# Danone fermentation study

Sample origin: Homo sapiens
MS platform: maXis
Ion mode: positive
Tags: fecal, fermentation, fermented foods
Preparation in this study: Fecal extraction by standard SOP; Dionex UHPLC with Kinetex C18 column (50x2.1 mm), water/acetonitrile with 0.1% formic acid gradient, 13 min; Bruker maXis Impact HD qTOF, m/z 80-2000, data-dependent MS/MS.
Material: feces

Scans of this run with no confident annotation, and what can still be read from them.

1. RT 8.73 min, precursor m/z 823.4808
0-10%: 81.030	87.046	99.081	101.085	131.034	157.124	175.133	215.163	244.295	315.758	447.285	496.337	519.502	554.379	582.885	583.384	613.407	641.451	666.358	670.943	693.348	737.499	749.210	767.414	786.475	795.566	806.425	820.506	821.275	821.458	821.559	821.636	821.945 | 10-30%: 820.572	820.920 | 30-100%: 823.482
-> Fragment formulas: 767.414 C38H64NaO14+, 613.407 C35H58NaO7+, 583.384 C32H55O9+, 175.133 C9H19O3+, 131.034 C5H7O4+, 99.081 C6H11O+. Tentative composition C42H72NaO14+.

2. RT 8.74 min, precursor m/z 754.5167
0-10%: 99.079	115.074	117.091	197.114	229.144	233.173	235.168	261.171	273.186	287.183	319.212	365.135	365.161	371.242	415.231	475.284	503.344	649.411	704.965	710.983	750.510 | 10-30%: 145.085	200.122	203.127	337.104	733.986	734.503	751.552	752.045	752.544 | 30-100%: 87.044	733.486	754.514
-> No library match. Formula: undetermined. Fragments with one fitting formula: 117.091 C6H13O2+, 87.044 C4H7O2+.

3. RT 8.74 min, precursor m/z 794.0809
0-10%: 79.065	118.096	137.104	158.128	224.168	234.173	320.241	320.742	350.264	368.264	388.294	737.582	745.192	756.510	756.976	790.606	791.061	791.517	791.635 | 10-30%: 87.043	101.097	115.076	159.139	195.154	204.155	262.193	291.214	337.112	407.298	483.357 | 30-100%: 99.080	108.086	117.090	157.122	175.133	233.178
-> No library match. Formula: undetermined. Fragments with one fitting formula: 157.122 C9H17O2+, 115.076 C6H11O2+, 99.080 C6H11O+.

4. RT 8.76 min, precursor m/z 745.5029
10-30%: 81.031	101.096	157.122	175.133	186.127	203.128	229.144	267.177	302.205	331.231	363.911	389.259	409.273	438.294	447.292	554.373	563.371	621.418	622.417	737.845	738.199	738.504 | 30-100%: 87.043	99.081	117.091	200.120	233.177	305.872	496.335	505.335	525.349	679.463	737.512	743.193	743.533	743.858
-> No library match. Formula: undetermined. Fragments with one fitting formula: 157.122 C9H17O2+, 117.091 C6H13O2+, 101.096 C6H13O+, 99.081 C6H11O+, 87.043 C4H7O2+.

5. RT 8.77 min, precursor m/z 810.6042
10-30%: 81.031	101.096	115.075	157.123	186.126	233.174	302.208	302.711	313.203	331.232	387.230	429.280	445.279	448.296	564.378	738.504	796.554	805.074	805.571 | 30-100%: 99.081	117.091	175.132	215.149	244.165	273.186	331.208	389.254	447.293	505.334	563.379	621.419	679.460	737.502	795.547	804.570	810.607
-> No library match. Formula: undetermined. Fragments with one fitting formula: 117.091 C6H13O2+, 101.096 C6H13O+, 99.081 C6H11O+.

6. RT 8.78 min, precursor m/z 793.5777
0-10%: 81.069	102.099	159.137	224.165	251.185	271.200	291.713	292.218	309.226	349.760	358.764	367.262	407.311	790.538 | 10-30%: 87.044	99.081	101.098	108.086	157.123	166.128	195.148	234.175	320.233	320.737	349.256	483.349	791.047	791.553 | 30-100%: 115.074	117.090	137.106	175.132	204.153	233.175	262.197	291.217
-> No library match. Formula: undetermined. Fragments with one fitting formula: 99.081 C6H11O+, 87.044 C4H7O2+.

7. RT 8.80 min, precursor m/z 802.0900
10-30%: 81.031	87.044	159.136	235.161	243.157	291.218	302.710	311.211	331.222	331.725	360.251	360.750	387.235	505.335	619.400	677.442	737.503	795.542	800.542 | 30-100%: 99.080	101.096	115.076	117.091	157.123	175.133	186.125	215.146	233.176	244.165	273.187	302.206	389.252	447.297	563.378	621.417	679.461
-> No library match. Formula: undetermined. Fragments with one fitting formula: 117.091 C6H13O2+, 99.080 C6H11O+, 87.044 C4H7O2+.

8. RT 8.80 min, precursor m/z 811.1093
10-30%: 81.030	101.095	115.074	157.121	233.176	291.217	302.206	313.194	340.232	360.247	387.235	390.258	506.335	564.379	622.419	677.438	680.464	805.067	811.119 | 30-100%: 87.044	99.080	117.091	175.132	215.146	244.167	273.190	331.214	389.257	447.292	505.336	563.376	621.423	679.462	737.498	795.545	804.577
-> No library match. Formula: undetermined. Fragments with one fitting formula: 117.091 C6H13O2+, 99.080 C6H11O+, 87.044 C4H7O2+.
